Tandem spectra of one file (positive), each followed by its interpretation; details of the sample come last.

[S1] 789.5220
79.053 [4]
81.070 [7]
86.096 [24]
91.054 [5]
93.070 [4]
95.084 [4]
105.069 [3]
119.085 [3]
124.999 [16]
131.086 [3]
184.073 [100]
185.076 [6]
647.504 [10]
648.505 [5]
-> Ion formula probably C45H75NO8P+. The selected precursor is its M+1 isotope peak. Confidence 0.51. tR 321 s.

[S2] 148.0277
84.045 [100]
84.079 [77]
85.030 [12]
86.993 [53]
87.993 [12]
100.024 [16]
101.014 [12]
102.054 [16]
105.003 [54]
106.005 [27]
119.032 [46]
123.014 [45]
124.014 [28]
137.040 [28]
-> Mass differences fit CH4S to 100.024. Fragments with one fitting formula: 102.054 C4H8NO2+, 84.045 C4H6NO+. Commonly read as 84.045 (glutamate or glutamine fragment), though other structures fit. Formula: undetermined. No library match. tR 23 s.

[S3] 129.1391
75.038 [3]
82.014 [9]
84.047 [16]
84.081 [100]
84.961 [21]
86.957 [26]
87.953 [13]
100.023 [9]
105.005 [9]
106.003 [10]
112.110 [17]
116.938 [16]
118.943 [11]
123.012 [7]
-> Mass differences fit C2H7N to 84.081. Ion C7H17N2+, likely [M+H]+ of C7H16N2; structure open. tR 81 s.

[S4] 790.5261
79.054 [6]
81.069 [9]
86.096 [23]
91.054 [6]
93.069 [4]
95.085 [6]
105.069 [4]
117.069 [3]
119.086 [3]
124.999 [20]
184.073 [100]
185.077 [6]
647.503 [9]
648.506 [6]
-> Ion formula probably C41H77NO11P+. Confidence 0.80. tR 320 s.

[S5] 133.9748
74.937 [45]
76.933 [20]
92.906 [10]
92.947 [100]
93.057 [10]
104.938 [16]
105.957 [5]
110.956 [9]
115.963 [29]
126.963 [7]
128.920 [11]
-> Likely inorganic or metal-containing ion. A better scan would help confirm this. Confidence 0.71. tR 547 s.

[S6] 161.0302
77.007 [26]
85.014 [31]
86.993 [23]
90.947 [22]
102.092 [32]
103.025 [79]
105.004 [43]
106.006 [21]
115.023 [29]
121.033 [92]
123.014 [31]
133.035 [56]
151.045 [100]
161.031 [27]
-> Mass differences fit CO to 133.035. Formula: undetermined. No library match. tR 23 s.

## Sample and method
Source: Mus musculus
Acquired on: maXis
Study design: Mice were infected with Trypanosoma cruzi strains and hearts were sampled during acute and chronic infection alongside uninfected age-matched controls. Hearts were divided into sections from base to apex and extracted with aqueous and organic solvents to map metabolite changes in Chagas disease.
Health: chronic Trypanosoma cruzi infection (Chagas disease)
Material: heart tissue
Dataset: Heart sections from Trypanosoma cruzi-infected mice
Tags: Trypanosoma cruzi, Chagas disease, heart sections, cell culture, parasite, acute
